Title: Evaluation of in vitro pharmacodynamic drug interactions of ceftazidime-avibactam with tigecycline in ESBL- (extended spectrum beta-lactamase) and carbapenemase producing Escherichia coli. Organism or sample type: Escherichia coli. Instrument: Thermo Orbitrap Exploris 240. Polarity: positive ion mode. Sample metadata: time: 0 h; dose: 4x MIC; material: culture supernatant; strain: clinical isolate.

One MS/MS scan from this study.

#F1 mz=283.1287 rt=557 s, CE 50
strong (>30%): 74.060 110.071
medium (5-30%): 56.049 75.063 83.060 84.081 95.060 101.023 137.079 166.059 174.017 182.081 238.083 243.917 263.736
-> Composition C13H19N2O5+; not identified further. Class: Carboxylic acids and derivatives. This scan alone may not settle the call.
Peak formulas, by exact mass: 56.049 = C3H6N+ | 74.060 = C3H8NO+ | 83.060 = C4H7N2+ | 84.081 = C5H10N+ | 95.060 = C5H7N2+ | 101.023 = C4H5O3+ | 182.081 = C9H12NO3+ | 238.083 = C12H14O5+•
